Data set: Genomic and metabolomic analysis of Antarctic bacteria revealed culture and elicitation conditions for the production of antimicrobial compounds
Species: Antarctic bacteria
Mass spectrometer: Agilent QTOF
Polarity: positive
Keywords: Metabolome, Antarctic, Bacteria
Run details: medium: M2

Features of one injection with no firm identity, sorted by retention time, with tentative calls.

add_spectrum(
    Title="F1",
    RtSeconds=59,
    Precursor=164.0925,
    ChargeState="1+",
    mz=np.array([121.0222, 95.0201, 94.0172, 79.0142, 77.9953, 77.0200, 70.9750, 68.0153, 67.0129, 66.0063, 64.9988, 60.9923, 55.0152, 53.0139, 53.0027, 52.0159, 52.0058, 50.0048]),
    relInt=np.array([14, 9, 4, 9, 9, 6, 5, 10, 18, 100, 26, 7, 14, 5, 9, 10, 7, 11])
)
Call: Ion formula probably C7H10N5+. A better scan would help confirm this. Some main peaks are unassigned, so the spectrum may be mixed.

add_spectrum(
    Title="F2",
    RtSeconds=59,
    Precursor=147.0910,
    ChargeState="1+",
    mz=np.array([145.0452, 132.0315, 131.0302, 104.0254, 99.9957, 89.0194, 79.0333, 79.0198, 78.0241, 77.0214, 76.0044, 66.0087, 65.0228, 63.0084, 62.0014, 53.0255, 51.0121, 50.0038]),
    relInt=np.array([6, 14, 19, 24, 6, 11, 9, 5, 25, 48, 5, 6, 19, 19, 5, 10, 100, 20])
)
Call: Composition C9H11N2+; not identified further. This ion alone may not settle the call. Some main peaks are unassigned, so the spectrum may be mixed.

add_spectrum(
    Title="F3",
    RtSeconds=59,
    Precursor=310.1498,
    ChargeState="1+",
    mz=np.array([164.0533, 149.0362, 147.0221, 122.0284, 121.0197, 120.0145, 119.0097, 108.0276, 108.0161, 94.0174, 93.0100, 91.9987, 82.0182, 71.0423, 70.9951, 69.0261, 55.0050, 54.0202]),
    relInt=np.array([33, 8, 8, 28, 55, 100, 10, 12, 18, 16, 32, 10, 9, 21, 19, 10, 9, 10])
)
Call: Composition C13H20N5O4+; not identified further. A better scan would help confirm this. Some main peaks are unassigned, so the spectrum may be mixed.

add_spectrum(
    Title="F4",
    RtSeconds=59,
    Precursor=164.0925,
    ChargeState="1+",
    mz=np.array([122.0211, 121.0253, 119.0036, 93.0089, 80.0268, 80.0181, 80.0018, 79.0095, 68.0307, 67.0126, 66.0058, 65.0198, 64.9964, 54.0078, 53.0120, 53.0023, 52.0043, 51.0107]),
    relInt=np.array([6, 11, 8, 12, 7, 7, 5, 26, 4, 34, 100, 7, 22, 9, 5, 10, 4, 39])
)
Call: Ion C7H10N5+, likely [M+H]+ of C7H9N5; structure open. Some main peaks are unassigned, so the spectrum may be mixed.

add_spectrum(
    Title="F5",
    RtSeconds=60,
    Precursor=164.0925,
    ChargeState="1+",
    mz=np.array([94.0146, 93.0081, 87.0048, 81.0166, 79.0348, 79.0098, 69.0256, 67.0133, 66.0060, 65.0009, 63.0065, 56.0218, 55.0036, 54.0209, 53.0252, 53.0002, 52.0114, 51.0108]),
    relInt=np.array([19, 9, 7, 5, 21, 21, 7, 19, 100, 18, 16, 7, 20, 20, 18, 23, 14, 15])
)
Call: Composition C7H10N5+; not identified further. A better scan would help confirm this. Some main peaks are unassigned, so the spectrum may be mixed.

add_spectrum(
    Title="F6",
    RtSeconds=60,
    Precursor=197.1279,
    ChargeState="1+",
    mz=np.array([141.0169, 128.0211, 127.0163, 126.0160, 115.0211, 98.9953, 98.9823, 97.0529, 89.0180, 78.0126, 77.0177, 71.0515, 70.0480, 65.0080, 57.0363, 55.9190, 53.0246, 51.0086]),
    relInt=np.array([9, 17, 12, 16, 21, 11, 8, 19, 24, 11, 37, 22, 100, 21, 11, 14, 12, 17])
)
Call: Ion formula probably C10H17N2O2+. A better scan would help confirm this. Some main peaks are unassigned, so the spectrum may be mixed.

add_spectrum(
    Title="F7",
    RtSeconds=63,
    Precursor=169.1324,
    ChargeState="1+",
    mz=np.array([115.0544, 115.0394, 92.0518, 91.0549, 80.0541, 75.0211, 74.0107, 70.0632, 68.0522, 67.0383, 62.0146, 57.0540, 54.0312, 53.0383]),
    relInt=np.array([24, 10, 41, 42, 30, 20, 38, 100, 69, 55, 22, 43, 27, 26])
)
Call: Ion formula probably C9H17N2O+. This ion alone may not settle the call. Some main peaks are unassigned, so the spectrum may be mixed.

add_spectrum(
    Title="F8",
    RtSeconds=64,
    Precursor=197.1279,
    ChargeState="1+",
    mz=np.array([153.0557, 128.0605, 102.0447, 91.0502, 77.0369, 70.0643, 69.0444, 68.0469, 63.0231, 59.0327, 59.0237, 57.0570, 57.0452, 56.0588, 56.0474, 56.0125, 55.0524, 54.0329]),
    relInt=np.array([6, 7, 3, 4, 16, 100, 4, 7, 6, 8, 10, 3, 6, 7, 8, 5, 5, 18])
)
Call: Ion C10H17N2O2+, likely [M+H]+ of C10H16N2O2; structure open. (p = 0.81).
Peaks: 77.0369 C6H5+; 70.0643 C4H8N+; 69.0444 C3H5N2+; 63.0231 C5H3+; 57.0452 C2H5N2+; 56.0125 C2H2NO+; 54.0329 C3H4N+

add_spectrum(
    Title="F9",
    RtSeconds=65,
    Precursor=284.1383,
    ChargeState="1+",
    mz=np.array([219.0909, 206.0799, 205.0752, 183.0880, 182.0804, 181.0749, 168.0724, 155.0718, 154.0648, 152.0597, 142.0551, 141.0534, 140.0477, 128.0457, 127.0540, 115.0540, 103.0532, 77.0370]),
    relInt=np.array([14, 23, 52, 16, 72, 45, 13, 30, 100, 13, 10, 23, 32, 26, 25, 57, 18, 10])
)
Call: Ion C16H18N3O2+, likely [M+H]+ of C16H17N3O2; structure open. Class: Harmala alkaloids. (p = 0.77).
Peaks: 219.0909 C15H11N2+ (CH7NO2 lost); 205.0752 C14H9N2+ (C2H9NO2 lost); 181.0749 C12H9N2+; 154.0648 C11H8N+; 140.0477 C10H6N+; 128.0457 C4H6N3O2+; 127.0540 C10H7+; 115.0540 C9H7+; 103.0532 C8H7+; 77.0370 C6H5+

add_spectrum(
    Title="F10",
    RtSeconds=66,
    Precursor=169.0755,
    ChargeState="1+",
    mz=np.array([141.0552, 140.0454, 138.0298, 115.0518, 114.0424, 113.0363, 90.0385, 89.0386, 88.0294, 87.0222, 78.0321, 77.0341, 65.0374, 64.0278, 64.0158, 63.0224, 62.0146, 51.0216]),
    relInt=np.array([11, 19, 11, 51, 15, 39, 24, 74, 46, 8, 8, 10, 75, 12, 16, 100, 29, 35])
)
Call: [M+H]+ of C11H8N2; best candidate, uncertain: Norharman, c1ccc2c(c1)[nH]c1cnccc12. (p = 0.52).
Peaks: 89.0386 C7H5+ (C4H4N2 lost); 78.0321 C5H4N+ (C6H5N lost); 65.0374 C5H5+; 63.0224 C5H3+; 51.0216 C4H3+
Candidates for C11H8N2 [M+H]+, with the chance of each: Norharman, c1ccc2c(c1)[nH]c1cnccc12 0.52; C1=Cc2c[nH]c3cccc(c23)C=N1 0.04; none of these 0.44

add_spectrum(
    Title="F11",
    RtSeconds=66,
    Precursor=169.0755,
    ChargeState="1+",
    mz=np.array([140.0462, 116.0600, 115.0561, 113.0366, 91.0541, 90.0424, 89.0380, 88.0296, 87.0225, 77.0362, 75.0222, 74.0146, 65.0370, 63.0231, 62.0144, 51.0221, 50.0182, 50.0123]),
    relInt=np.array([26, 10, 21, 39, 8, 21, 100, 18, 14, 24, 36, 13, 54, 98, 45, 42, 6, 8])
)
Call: [M+H]+ of C11H8N2; best candidate, uncertain: Norharman, c1ccc2c(c1)[nH]c1cnccc12. (p = 0.53).
Peaks: 113.0366 C9H5+ (C2H4N2 lost); 91.0541 C7H7+ (C4H2N2 lost); 89.0380 C7H5+ (C4H4N2 lost); 65.0370 C5H5+; 63.0231 C5H3+; 51.0221 C4H3+
Candidates for C11H8N2 [M+H]+, with the chance of each: Norharman, c1ccc2c(c1)[nH]c1cnccc12 0.53; C1=Cc2c[nH]c3cccc(c23)C=N1 0.04; none of these 0.43

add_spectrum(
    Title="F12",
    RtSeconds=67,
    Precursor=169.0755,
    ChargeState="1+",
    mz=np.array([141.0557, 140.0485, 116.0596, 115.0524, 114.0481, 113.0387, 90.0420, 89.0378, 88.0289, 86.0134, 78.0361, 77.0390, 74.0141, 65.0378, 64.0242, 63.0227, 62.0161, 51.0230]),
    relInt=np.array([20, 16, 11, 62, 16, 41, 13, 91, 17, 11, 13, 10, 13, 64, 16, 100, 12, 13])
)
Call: [M+H]+ of C11H8N2; best candidate, uncertain: Norharman, c1ccc2c(c1)[nH]c1cnccc12. (p = 0.53).
Peaks: 140.0485 C10H6N+ (CH3N lost); 115.0524 C9H7+ (C2H2N2 lost); 113.0387 C9H5+ (C2H4N2 lost); 89.0378 C7H5+ (C4H4N2 lost); 77.0390 C6H5+ (C5H4N2 lost); 65.0378 C5H5+; 63.0227 C5H3+; 51.0230 C4H3+
Candidates for C11H8N2 [M+H]+, with the chance of each: Norharman, c1ccc2c(c1)[nH]c1cnccc12 0.53; C1=Cc2c[nH]c3cccc(c23)C=N1 0.04; none of these 0.43

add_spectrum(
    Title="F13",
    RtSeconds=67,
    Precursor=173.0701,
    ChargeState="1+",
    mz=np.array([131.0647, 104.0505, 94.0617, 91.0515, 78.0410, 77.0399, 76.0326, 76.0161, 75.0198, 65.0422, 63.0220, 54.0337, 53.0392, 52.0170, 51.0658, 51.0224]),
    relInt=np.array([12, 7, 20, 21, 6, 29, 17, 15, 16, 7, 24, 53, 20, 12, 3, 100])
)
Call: Ion formula probably C10H9N2O+. (p = 0.63).
Peaks: 104.0505 C7H6N+ (C3H3NO lost); 77.0399 C6H5+ (C4H4N2O lost); 63.0220 C5H3+; 54.0337 C3H4N+; 53.0392 C4H5+; 52.0170 C3H2N+; 51.0224 C4H3+

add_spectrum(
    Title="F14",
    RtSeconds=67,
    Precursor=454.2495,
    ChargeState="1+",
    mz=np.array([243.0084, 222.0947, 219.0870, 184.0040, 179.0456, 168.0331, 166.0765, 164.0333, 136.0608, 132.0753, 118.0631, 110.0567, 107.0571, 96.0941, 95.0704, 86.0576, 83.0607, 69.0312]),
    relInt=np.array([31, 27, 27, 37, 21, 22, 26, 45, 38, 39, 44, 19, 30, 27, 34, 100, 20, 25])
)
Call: Small ions: 83.0607 C4H7N2+. No formula scored well. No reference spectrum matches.

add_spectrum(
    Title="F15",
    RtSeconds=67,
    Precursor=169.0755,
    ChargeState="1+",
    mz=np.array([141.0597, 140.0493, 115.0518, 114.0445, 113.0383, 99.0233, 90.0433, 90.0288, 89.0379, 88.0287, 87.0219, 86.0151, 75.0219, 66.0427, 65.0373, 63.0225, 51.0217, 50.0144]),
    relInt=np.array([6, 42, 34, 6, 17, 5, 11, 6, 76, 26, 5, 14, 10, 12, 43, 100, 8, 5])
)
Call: [M+H]+ of C11H8N2; best candidate, uncertain: Norharman, c1ccc2c(c1)[nH]c1cnccc12. (p = 0.53).
Peaks: 140.0493 C10H6N+ (CH3N lost); 113.0383 C9H5+ (C2H4N2 lost); 89.0379 C7H5+ (C4H4N2 lost); 65.0373 C5H5+; 63.0225 C5H3+; 51.0217 C4H3+
Candidates for C11H8N2 [M+H]+, with the chance of each: Norharman, c1ccc2c(c1)[nH]c1cnccc12 0.53; C1=Cc2c[nH]c3cccc(c23)C=N1 0.04; none of these 0.43

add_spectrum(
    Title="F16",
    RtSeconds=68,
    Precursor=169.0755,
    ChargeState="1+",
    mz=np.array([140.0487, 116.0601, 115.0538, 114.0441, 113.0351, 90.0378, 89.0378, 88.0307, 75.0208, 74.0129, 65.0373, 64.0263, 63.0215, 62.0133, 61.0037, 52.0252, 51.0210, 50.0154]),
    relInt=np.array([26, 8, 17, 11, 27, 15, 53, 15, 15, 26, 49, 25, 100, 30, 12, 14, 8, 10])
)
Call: [M+H]+ of C11H8N2; best candidate, uncertain: Norharman, c1ccc2c(c1)[nH]c1cnccc12. (p = 0.53).
Peaks: 140.0487 C10H6N+ (CH3N lost); 115.0538 C9H7+ (C2H2N2 lost); 89.0378 C7H5+ (C4H4N2 lost); 65.0373 C5H5+; 63.0215 C5H3+
Candidates for C11H8N2 [M+H]+, with the chance of each: Norharman, c1ccc2c(c1)[nH]c1cnccc12 0.53; C1=Cc2c[nH]c3cccc(c23)C=N1 0.04; none of these 0.43

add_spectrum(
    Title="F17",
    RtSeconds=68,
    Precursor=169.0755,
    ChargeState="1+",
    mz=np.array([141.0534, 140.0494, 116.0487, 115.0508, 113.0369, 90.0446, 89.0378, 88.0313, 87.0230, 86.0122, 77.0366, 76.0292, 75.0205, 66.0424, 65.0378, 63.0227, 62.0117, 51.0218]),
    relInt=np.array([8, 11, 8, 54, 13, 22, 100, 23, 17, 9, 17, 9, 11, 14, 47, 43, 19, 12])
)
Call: [M+H]+ of C11H8N2; best candidate, uncertain: Norharman, c1ccc2c(c1)[nH]c1cnccc12. (p = 0.53).
Peaks: 140.0494 C10H6N+ (CH3N lost); 116.0487 C8H6N+ (C3H3N lost); 113.0369 C9H5+ (C2H4N2 lost); 89.0378 C7H5+ (C4H4N2 lost); 65.0378 C5H5+; 63.0227 C5H3+; 51.0218 C4H3+
Candidates for C11H8N2 [M+H]+, with the chance of each: Norharman, c1ccc2c(c1)[nH]c1cnccc12 0.53; C1=Cc2c[nH]c3cccc(c23)C=N1 0.04; none of these 0.43

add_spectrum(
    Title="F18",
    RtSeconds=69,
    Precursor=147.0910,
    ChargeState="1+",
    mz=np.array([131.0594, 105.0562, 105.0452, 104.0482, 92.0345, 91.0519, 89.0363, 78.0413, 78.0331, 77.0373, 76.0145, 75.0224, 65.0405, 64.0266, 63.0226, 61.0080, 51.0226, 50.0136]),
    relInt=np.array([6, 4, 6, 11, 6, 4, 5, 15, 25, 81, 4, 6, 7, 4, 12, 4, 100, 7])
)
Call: [M+H]+ of C9H10N2, probably Dimethylbenzimidazole, Cc1cc2nc[nH]c2cc1C. (p = 0.71).
Peaks: 131.0594 C8H7N2+ (CH4 lost); 105.0452 C6H5N2+ (C3H6 lost); 104.0482 C7H6N+ (C2H5N lost); 78.0331 C5H4N+ (C4H7N lost); 77.0373 C6H5+ phenyl; 63.0226 C5H3+ (C4H8N2 lost); 51.0226 C4H3+ (C5H8N2 lost)
Candidates for C9H10N2 [M+H]+, with the chance of each: Dimethylbenzimidazole, Cc1cc2nc[nH]c2cc1C 0.71; none of these 0.29

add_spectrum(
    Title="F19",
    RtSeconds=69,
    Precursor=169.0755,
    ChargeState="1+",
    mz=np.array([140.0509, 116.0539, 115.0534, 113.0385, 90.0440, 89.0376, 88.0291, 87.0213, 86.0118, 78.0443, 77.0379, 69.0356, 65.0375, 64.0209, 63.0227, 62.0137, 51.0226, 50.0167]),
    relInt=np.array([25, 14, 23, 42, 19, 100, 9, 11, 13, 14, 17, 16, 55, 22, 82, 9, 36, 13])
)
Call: [M+H]+ of C11H8N2; best candidate, uncertain: Norharman, c1ccc2c(c1)[nH]c1cnccc12. (p = 0.52).
Peaks: 115.0534 C9H7+ (C2H2N2 lost); 113.0385 C9H5+ (C2H4N2 lost); 89.0376 C7H5+ (C4H4N2 lost); 77.0379 C6H5+ (C5H4N2 lost); 65.0375 C5H5+; 63.0227 C5H3+; 51.0226 C4H3+
Candidates for C11H8N2 [M+H]+, with the chance of each: Norharman, c1ccc2c(c1)[nH]c1cnccc12 0.52; C1=Cc2c[nH]c3cccc(c23)C=N1 0.04; none of these 0.44

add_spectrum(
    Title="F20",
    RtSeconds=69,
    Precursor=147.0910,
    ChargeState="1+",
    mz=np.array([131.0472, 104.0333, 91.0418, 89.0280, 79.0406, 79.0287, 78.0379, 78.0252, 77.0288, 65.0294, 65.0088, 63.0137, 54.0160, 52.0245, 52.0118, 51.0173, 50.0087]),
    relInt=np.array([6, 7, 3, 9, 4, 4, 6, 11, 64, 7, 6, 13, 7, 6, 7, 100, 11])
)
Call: Ion formula probably C9H11N2+. Some main peaks are unassigned, so the spectrum may be mixed.

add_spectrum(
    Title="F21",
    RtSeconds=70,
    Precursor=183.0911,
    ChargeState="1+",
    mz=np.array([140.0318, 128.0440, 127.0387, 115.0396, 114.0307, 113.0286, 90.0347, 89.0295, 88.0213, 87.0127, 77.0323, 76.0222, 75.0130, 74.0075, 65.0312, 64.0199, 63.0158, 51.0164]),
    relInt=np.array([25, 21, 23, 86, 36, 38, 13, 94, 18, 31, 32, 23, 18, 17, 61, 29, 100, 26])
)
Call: Ion formula probably C12H11N2+. A better scan would help confirm this. Some main peaks are unassigned, so the spectrum may be mixed.

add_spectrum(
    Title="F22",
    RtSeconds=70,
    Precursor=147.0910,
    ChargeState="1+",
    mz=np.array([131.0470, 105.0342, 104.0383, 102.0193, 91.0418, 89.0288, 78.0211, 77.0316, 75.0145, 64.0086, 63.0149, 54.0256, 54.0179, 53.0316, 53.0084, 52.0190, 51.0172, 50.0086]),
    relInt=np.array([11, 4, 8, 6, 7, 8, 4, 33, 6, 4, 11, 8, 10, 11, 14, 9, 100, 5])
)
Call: Ion formula probably C9H11N2+. Some main peaks are unassigned, so the spectrum may be mixed.

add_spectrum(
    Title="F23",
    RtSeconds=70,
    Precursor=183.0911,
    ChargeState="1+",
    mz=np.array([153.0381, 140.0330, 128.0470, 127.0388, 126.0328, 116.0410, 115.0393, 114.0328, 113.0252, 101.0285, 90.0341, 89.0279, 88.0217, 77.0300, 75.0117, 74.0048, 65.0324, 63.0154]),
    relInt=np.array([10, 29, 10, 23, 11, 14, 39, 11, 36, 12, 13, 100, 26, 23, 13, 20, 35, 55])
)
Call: Composition C12H11N2+; not identified further. A better scan would help confirm this. Some main peaks are unassigned, so the spectrum may be mixed.

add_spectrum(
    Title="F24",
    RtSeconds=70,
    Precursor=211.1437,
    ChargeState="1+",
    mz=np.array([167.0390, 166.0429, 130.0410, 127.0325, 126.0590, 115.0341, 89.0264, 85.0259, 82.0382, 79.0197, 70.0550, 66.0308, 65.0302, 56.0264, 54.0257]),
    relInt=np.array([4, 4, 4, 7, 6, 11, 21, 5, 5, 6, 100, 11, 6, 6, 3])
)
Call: Ion formula probably C11H19N2O2+. A better scan would help confirm this. Some main peaks are unassigned, so the spectrum may be mixed.

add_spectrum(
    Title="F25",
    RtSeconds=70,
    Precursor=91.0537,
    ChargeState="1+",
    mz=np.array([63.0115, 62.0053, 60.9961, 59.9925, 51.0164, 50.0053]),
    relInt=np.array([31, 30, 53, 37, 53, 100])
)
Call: Composition C7H7+; not identified further. A better scan would help confirm this. Some main peaks are unassigned, so the spectrum may be mixed.
